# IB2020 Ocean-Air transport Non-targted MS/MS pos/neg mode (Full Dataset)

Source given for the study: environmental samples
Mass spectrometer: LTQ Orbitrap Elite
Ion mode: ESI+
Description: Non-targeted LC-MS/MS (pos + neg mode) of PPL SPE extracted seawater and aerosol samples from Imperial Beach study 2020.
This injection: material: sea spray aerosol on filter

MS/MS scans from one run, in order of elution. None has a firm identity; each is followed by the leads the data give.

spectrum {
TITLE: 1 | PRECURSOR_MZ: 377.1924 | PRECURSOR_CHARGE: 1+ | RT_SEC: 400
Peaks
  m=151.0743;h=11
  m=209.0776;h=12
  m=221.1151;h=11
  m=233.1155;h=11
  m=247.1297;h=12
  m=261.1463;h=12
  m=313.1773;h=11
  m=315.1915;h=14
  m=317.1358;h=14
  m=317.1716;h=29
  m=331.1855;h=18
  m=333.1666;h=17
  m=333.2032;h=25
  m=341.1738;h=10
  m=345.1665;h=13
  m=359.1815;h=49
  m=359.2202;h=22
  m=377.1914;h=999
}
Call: Mass differences fit H2O to 359.1815, CH4O to 345.1665, CO2 to 333.2032, C2H4O2 to 317.1716. Peaks explained: 359.1815 C19H28NaO5+, 333.2032 C18H30NaO4+, 317.1716 C17H26NaO4+. Ion formula probably C19H30NaO6+. Estimated probability 0.59.

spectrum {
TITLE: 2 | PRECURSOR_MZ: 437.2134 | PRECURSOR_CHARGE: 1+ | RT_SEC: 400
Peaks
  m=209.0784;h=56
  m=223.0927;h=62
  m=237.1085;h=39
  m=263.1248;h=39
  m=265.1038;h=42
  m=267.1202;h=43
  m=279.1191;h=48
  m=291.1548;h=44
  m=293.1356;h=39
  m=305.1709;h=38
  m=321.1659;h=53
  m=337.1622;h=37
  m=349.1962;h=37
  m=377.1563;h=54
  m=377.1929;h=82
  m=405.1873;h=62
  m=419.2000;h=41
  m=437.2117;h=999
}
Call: Mass differences fit CH4O to 405.1873, C2H4O2 to 377.1929, C5H8O4 to 305.1709, C6H10O4 to 291.1548. Assigned ions: 405.1873 C20H30NaO7+, 377.1929 C19H30NaO6+, 377.1563 C18H26NaO7+, 321.1659 C16H26NaO5+, 223.0927 C10H16NaO4+, 209.0784 C9H14NaO4+. Ion formula probably C21H34NaO8+. Estimated probability 0.59.

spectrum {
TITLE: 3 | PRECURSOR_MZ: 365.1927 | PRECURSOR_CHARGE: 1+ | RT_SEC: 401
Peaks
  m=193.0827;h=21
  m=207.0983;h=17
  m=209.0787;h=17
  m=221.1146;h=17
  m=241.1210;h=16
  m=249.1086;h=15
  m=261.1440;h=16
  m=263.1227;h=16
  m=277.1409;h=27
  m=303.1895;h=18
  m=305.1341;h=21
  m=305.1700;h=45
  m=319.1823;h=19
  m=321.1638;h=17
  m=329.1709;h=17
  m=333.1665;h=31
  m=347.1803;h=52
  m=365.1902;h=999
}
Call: Mass differences fit CH4O to 333.1665, 2 H2O to 329.1709. Ion formula probably C18H30NaO6+. Estimated probability 0.58.

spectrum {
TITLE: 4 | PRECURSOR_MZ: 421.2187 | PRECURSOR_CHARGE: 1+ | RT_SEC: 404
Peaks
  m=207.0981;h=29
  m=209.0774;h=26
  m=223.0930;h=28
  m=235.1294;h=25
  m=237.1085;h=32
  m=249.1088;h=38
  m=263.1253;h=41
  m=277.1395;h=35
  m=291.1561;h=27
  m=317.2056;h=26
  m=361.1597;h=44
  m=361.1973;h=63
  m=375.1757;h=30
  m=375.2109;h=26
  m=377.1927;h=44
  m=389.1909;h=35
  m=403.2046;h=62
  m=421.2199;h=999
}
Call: Mass differences fit C2H6O to 375.1757, C2H4O2 to 361.1973. Ion formula probably C21H34NaO7+. Estimated probability 0.82.

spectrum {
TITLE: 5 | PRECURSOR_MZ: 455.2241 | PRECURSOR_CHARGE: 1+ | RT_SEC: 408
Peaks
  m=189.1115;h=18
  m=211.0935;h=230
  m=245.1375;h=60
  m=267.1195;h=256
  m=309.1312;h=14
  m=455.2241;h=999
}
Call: Ion formula probably C21H36NaO9+.

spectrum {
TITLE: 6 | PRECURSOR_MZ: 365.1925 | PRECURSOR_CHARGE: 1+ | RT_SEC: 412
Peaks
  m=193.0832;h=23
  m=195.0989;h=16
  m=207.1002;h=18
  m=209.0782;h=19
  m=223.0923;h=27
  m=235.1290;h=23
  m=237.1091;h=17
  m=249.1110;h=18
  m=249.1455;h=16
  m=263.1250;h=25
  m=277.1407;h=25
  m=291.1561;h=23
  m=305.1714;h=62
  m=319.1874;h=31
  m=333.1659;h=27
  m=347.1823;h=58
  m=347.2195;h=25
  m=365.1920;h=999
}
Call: Mass differences fit H2O to 347.1823, CH4O to 333.1659, CH2O2 to 319.1874, C2H4O2 to 305.1714. Ion formula probably C18H30NaO6+. Estimated probability 0.58.

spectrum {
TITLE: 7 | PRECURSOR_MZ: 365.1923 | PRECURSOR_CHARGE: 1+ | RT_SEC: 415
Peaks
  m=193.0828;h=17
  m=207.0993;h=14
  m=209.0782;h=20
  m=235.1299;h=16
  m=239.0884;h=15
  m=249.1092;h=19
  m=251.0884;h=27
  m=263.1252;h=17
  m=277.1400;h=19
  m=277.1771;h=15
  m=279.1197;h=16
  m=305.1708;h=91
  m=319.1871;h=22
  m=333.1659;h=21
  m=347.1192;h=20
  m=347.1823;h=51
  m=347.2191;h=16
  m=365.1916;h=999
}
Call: Mass differences fit H2O to 347.1823, CH4O to 333.1659, CH2O2 to 319.1871, C2H4O2 to 305.1708. Ion formula probably C18H30NaO6+. Estimated probability 0.58.

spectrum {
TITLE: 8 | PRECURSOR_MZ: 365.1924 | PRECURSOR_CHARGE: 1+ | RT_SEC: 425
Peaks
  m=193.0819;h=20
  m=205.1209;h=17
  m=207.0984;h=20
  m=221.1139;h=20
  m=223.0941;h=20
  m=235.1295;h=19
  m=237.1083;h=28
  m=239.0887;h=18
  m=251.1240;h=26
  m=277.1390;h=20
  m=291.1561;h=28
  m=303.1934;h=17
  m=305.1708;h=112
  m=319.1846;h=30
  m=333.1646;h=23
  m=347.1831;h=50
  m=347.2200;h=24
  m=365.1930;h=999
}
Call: Mass differences fit C2H4O2 to 305.1708. Ion formula probably C18H30NaO6+. Estimated probability 0.58.

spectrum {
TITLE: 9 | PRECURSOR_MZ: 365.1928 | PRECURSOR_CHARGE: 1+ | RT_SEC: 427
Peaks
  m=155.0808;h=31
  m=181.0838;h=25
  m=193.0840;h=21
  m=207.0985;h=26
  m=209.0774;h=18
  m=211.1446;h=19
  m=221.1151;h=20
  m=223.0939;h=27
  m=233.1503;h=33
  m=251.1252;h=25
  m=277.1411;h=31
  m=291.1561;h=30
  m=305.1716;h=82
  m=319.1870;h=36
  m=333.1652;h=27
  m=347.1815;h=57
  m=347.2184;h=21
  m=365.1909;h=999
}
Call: Mass differences fit H2O to 347.1815, CH2O2 to 319.1870, C2H4O2 to 305.1716, C5H8O4 to 233.1503. Ion formula probably C18H30NaO6+. Estimated probability 0.58.

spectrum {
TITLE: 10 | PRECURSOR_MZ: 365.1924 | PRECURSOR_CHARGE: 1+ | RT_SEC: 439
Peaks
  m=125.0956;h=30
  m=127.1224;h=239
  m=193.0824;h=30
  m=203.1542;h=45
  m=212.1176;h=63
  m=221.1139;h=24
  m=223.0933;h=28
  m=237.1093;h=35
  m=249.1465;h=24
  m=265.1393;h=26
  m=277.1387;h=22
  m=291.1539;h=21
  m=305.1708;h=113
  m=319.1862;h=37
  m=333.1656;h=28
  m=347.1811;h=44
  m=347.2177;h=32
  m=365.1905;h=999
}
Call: Mass differences fit H2O to 347.1811, CH4O to 333.1656, CH2O2 to 319.1862, C2H4O2 to 305.1708. Ion formula probably C18H30NaO6+.

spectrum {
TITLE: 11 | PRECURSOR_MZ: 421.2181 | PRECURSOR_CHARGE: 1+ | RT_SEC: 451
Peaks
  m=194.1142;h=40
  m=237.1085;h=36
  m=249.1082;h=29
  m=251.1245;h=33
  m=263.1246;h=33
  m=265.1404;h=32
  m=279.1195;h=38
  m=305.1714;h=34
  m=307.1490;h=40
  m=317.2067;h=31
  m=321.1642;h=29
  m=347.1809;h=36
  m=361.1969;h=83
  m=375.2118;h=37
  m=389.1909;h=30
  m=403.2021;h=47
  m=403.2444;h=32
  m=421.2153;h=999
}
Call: Mass differences fit CH4O to 389.1909, CH2O2 to 375.2118, C2H4O2 to 361.1969. No formula scored well. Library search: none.

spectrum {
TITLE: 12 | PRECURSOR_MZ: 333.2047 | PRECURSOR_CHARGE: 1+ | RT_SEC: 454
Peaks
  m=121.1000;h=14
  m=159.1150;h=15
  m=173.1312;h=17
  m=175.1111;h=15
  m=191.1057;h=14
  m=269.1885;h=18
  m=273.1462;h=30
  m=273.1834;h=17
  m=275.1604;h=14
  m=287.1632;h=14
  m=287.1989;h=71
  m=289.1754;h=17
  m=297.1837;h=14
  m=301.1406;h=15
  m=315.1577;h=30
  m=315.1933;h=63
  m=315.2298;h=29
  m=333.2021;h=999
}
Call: Mass differences fit H2O to 315.1933, CH2O2 to 287.1989, C2H4O2 to 273.1834, CH2O2 + H2O to 269.1885. Small ions: 173.1312 C13H17+. No formula scored well. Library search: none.

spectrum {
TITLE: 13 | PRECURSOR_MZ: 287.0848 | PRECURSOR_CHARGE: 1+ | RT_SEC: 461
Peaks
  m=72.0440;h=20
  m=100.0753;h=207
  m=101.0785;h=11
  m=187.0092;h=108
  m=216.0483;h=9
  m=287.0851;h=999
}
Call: Small ions: 100.0753 C5H10NO+, 72.0440 C3H6NO+. No formula scored well. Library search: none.

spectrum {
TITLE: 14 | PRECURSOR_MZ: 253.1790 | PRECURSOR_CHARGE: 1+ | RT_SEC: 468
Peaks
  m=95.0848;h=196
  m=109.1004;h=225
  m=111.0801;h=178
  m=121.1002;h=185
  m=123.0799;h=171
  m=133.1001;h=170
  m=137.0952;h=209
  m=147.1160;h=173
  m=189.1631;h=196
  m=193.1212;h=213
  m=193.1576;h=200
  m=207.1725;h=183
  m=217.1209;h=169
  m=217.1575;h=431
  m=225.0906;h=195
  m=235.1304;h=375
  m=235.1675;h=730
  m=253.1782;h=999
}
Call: Mass differences fit H2O to 235.1675, 2 H2O to 217.1575, C2H4O2 to 193.1576, CH2O2 + H2O to 189.1631. Likely formula C15H24O3 ([M+H]+, ion C15H25O3+). Estimated probability 0.84.

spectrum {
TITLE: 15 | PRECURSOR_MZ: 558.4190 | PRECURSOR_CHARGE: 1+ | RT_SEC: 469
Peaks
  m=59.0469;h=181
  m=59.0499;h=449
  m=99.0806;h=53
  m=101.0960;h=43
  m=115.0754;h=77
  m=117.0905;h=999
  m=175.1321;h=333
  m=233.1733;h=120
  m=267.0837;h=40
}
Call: Main product ions: 117.0905 C6H13O2+, 59.0499 C3H7O+. Likely PPG (9), CC(O)COC(C)COC(C)COC(C)COC(C)COC(C)COC(C)COC(C)COC(C)CO (C27H56O10, [M+NH4]+). Class: Organooxygen compounds. Estimated probability 0.70.
Candidates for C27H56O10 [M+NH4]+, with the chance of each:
- PPG (9), CC(O)COC(C)COC(C)COC(C)COC(C)COC(C)COC(C)COC(C)COC(C)CO: 70%
- not listed: 30%

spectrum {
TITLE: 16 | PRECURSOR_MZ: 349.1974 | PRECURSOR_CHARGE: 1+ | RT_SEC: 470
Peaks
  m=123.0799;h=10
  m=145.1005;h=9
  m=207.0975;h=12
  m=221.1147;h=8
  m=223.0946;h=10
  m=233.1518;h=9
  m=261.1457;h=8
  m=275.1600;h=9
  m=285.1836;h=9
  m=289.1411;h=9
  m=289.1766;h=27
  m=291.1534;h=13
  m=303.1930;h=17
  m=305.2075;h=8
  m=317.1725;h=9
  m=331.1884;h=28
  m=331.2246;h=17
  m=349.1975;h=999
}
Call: Mass differences fit CO2 to 305.2075, CH2O2 to 303.1930, C2H4O2 to 289.1766. Ion formula probably C18H30NaO5+. Estimated probability 0.89.
Candidates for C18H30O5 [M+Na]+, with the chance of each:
- CC1C(O)C=C2CCCCC2C1CCC(O)CC(O)CC(=O)O: 15%
- not listed: 85%

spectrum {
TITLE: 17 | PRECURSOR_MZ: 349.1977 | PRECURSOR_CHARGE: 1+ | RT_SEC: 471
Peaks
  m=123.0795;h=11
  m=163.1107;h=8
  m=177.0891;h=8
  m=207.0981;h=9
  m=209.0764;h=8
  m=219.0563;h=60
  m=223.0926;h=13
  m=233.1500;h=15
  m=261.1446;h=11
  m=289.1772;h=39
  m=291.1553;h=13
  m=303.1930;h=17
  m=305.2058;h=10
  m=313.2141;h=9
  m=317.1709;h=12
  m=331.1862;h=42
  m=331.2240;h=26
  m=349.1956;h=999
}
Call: Mass differences fit H2O to 331.1862, CH4O to 317.1709, CH2O2 to 303.1930, C2H4O2 to 289.1772. Ion formula probably C18H30NaO5+. Estimated probability 0.59.
Candidates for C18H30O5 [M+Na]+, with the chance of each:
- CC1C(O)C=C2CCCCC2C1CCC(O)CC(O)CC(=O)O: 15%
- O=C(O)CC1CCC(CC(O)C=CCC=CCCCCCO)O1: 4%
- not listed: 81%

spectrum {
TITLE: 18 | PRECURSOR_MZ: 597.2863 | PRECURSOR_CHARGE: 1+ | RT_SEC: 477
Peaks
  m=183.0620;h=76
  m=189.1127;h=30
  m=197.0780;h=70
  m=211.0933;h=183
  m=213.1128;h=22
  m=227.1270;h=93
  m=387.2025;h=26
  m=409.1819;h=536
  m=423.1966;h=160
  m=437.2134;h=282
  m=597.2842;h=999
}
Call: Ion formula probably C28H46NaO12+.

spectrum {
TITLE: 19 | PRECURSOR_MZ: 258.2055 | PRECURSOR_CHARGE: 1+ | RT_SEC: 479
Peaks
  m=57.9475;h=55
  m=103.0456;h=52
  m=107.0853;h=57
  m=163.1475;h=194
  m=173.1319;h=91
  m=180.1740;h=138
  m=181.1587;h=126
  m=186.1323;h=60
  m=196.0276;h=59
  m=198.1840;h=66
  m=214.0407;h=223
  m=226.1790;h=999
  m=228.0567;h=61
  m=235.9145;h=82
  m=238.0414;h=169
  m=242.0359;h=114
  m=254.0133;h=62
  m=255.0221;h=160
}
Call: Mass differences fit CH4O to 226.1790. Likely formula C14H27NO3 ([M+H]+, ion C14H28NO3+). This scan alone may not settle the call. Estimated probability 0.88.

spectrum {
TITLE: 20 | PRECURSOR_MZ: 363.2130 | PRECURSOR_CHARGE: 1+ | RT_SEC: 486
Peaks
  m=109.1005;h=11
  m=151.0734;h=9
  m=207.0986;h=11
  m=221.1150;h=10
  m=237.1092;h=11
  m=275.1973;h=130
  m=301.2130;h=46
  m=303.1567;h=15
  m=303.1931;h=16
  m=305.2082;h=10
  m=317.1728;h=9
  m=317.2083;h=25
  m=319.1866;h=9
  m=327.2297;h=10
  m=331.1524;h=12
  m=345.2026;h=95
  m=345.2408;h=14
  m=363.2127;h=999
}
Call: Mass differences fit H2O to 345.2026, CH2O2 to 317.2083, C2H4O2 to 303.1931. Likely formula C19H32O5 ([M+Na]+, ion C19H32NaO5+). Estimated probability 0.75.

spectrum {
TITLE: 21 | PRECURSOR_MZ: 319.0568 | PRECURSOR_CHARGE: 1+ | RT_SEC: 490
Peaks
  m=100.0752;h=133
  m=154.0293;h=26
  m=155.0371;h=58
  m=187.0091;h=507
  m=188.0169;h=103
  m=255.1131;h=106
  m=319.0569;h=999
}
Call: Fragment formulas: 255.1131 C10H20N2NaO2S+, 188.0169 C5H11NNaOS2+, 154.0293 C5H9NNaOS+, 100.0752 C5H10NO+. Likely formula C10H20N2O2S3 ([M+Na]+, ion C10H20N2NaO2S3+). Estimated probability 0.80.
Candidates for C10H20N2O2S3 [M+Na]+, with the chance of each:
- CCN(CC)C(=O)SSSC(=O)N(CC)CC (in silico): 20%
- not listed: 80%

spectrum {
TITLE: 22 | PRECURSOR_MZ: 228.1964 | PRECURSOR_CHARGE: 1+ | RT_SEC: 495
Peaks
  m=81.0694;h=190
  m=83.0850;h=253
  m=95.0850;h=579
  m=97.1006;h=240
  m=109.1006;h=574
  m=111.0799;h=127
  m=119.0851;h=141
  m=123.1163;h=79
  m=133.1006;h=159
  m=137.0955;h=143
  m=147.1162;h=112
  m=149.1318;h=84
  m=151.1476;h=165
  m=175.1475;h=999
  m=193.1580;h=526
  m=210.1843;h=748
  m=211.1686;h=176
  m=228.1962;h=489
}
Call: Mass differences fit NH3 to 211.1686. Small ions: 151.1476 C11H19+, 123.1163 C9H15+, 111.0799 C7H11O+, 109.1006 C8H13+, 97.1006 C7H13+, 95.0850 C7H11+, 83.0850 C6H11+, 81.0694 C6H9+. No formula scored well. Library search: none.

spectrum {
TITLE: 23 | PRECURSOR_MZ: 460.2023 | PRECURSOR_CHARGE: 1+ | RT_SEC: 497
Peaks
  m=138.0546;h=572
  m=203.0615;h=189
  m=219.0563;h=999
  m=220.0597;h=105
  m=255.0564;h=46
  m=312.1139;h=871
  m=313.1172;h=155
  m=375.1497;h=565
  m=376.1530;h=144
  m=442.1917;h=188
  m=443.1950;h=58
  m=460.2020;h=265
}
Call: Mass differences fit H2O to 442.1917. Small ions: 138.0546 C7H8NO2+. No formula scored well. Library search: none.

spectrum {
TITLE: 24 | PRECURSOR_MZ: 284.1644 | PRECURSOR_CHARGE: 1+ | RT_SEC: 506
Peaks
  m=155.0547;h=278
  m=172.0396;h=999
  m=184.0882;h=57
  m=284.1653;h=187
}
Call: Ion formula probably C13H27NNaO2S+. Estimated probability 0.57.

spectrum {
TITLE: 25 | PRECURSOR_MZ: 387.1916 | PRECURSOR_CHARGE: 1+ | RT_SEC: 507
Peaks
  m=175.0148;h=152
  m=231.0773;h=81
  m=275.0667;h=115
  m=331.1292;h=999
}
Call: Mass differences fit C4H8 to 331.1292. Ion formula probably C21H27N2O5+. This scan alone may not settle the call.
